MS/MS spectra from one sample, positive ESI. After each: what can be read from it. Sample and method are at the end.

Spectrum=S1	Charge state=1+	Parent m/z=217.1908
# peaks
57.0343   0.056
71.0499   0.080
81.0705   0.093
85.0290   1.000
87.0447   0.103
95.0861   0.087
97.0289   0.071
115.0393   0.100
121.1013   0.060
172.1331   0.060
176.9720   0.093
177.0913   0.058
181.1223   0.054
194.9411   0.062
Tentative composition C11H25N2O2+. This ion alone may not settle the call. (p = 0.76). Elutes at 2.9 min.

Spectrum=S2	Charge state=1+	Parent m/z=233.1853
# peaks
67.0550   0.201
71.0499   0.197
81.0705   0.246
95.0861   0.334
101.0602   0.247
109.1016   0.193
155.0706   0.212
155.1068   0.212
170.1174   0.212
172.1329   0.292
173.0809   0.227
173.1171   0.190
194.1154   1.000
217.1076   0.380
Low-mass fragments fit 101.0602 C5H9O2+, 71.0499 C4H7O+. Elutes at 2.6 min.

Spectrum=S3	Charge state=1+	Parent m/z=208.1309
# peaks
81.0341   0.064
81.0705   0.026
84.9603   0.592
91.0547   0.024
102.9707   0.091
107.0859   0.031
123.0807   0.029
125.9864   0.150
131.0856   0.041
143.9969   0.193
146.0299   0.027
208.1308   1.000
No confident match or formula. Elutes at 3.0 min.

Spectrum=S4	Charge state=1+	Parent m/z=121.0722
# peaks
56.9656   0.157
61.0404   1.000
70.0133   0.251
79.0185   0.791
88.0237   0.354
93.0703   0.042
Tentative composition C2H9N4O2+. Much of the strong signal is not assigned to this ion. Elutes at 2.8 min.

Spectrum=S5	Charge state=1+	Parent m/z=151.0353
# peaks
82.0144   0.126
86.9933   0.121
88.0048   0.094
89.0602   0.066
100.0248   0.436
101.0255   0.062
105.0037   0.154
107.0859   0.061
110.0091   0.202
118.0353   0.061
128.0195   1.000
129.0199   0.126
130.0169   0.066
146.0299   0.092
Probably not a sample metabolite as such: magnesium adduct ion, MgC5H7N2O2+. (p = 0.79). Elutes at 2.8 min.

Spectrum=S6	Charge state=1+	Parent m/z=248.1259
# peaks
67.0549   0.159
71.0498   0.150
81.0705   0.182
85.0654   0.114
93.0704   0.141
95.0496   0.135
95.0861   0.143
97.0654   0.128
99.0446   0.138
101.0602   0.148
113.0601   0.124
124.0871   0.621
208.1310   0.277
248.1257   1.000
Low-mass fragments fit 124.0871 C6H10N3+, 81.0705 C6H9+, 67.0549 C5H7+. Elutes at 3.0 min.

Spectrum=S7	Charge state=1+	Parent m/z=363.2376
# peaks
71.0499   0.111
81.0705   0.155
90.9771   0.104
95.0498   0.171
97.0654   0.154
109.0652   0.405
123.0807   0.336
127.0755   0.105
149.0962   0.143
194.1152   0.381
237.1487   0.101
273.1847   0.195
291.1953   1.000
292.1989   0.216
Likely formula C18H34O7 ([M+H]+, ion C18H35O7+). (p = 0.92). Elutes at 2.9 min.

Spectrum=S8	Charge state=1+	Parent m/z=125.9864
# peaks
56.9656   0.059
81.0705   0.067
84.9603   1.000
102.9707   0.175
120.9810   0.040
Probably not a sample metabolite as such: calcium adduct ion, CaC3H4NO2+. (p = 0.65). Elutes at 2.9 min.

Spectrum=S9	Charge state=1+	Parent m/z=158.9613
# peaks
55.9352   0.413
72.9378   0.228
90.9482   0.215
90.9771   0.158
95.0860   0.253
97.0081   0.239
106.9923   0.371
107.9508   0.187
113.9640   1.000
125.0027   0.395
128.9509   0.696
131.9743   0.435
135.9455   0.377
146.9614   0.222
Likely inorganic or metal-containing ion. (p = 0.80). Elutes at 2.9 min.

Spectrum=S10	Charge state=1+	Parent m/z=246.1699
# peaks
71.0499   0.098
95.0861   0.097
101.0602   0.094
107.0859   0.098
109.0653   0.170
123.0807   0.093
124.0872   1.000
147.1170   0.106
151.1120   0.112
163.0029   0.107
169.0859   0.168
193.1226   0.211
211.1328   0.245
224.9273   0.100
Likely formula C12H20O4 ([M+NH4]+, ion C12H24NO4+). Elutes at 2.7 min.

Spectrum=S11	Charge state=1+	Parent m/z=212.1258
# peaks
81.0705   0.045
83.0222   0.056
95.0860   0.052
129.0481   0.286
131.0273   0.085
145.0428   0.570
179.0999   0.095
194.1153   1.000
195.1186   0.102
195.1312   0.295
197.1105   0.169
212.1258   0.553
Neutral losses: H2O to 194.1153. Elutes at 2.6 min.

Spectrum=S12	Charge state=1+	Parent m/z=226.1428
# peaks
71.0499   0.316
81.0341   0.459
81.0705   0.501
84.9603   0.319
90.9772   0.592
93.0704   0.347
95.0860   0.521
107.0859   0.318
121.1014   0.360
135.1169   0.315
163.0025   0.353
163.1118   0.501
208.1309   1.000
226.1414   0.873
Low-mass fragments fit 163.1118 C11H15O+, 95.0860 C7H11+, 81.0705 C6H9+. Elutes at 3.0 min.

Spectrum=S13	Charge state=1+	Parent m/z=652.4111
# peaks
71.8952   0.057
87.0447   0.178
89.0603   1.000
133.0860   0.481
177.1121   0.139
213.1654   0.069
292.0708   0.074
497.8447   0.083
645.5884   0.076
[M+NH4]+ of C28H58O15, probably HO-PEG14-OH, OCCOCCOCCOCCOCCOCCOCCOCCOCCOCCOCCOCCOCCOCCO. Likely class: Organooxygen compounds. (p = 0.84). Elutes at 2.9 min.
Possible structures for C28H58O15 [M+NH4]+ (probability): HO-PEG14-OH, OCCOCCOCCOCCOCCOCCOCCOCCOCCOCCOCCOCCOCCOCCO 0.84; not listed 0.16

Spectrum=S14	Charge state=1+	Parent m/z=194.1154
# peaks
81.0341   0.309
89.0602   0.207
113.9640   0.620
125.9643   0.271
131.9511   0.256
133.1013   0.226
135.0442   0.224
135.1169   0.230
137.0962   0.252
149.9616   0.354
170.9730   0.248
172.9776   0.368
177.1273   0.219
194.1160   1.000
Composition C9H17NNaO2+; not identified further. This ion alone may not settle the call. Much of the strong signal is not assigned to this ion. Elutes at 3.1 min.

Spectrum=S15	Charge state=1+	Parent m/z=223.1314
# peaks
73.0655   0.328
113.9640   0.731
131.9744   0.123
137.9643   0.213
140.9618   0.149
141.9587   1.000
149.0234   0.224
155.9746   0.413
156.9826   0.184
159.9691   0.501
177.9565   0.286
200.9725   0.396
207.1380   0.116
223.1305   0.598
Tentative composition C11H20NaO3+. The call may need more than this one scan. Much of the strong signal is not assigned to this ion. Elutes at 2.6 min.

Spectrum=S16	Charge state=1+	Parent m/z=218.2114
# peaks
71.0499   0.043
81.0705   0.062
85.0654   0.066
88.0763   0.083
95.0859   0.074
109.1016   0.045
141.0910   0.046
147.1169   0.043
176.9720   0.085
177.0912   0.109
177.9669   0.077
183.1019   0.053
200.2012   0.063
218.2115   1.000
Tentative composition C12H28NO2+. Elutes at 3.0 min.

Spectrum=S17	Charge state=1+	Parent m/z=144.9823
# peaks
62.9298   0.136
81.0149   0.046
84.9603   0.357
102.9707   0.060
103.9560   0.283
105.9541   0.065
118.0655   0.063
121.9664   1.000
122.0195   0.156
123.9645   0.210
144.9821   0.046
Likely inorganic or metal-containing ion. (p = 0.80). Elutes at 2.9 min.

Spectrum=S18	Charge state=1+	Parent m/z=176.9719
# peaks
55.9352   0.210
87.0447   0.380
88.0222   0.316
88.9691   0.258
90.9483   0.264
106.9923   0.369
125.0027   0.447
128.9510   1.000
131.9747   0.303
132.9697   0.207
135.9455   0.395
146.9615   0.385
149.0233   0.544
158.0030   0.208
Likely inorganic or metal-containing ion. (p = 0.80). Elutes at 2.6 min.

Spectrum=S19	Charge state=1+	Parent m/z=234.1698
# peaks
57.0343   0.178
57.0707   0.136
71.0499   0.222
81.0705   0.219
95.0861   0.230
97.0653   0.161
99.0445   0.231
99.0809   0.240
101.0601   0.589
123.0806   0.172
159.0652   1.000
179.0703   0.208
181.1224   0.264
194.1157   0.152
Tentative composition C11H24NO4+. This ion alone may not settle the call. (p = 0.90). Elutes at 2.9 min.

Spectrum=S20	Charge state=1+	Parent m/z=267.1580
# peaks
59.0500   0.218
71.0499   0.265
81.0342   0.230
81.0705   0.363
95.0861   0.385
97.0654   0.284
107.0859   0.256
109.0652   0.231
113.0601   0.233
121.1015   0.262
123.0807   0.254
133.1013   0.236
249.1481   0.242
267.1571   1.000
Neutral losses: H2O to 249.1481, C6H10O4 to 121.1015. Low-mass fragments fit 97.0654 C6H9O+, 95.0861 C7H11+, 81.0705 C6H9+. Elutes at 2.7 min.

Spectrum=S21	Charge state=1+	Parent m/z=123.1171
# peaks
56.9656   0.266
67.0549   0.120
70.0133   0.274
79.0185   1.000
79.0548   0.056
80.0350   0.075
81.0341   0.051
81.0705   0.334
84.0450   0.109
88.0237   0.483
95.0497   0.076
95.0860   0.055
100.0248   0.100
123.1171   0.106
Tentative composition C9H15+. Much of the strong signal is not assigned to this ion. Elutes at 3.0 min.

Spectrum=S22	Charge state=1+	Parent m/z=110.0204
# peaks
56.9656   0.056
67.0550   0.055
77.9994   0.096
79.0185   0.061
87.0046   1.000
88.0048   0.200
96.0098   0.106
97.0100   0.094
Probably not a sample metabolite as such: magnesium adduct ion, MgC2H4N3O+. This scan alone may not settle the call. (p = 0.89). Elutes at 2.9 min.

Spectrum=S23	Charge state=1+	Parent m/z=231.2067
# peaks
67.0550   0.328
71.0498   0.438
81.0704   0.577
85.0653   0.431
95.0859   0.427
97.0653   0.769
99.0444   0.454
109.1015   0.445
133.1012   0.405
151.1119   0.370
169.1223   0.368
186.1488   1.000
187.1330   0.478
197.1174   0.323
Neutral losses: C2H7N to 186.1488. Low-mass fragments fit 85.0653 C5H9O+, 71.0498 C4H7O+. Elutes at 3.0 min.

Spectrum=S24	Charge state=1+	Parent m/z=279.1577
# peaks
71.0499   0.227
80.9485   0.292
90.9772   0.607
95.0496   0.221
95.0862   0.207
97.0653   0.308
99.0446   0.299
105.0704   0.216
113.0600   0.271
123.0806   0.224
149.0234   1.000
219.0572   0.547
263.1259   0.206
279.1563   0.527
Tentative composition C14H24NaO4+. This ion alone may not settle the call. (p = 0.58). Elutes at 2.6 min.

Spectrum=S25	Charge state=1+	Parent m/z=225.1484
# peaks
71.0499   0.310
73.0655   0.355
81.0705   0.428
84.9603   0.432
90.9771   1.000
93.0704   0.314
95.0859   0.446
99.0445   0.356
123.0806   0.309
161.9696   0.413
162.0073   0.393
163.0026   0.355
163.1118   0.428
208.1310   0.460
Composition C13H21O3+; not identified further. (p = 0.97). Elutes at 2.8 min.

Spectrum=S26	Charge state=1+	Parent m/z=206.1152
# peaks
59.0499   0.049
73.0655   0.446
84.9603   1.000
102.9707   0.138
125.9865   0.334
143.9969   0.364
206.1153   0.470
Composition C10H17NNaO2+; not identified further. This ion alone may not settle the call. Much of the strong signal is not assigned to this ion. Elutes at 2.8 min.

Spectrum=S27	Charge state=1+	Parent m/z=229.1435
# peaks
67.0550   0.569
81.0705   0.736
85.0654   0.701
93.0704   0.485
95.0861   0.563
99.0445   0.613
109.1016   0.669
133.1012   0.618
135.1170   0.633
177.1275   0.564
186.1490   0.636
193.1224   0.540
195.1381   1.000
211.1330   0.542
Composition C12H21O4+; not identified further. (p = 0.99). Elutes at 3.0 min.

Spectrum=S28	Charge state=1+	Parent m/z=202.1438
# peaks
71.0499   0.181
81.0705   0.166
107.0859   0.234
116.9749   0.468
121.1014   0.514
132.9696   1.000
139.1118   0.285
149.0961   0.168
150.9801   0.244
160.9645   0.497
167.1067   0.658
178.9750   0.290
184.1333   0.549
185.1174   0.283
Composition C10H20NO3+; not identified further. (p = 0.95). Elutes at 2.7 min.

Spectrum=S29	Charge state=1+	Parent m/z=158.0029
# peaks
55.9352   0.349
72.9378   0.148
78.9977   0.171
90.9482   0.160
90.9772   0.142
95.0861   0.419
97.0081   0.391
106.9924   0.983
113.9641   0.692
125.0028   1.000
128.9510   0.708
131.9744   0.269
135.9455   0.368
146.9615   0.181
Probably not a sample metabolite as such: iron adduct ion, FeC5H10O2+. (p = 0.97). Elutes at 3.0 min.

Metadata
Acquired on: Q Exactive
Study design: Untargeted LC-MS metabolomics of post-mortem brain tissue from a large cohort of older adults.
Run type: blank
Title: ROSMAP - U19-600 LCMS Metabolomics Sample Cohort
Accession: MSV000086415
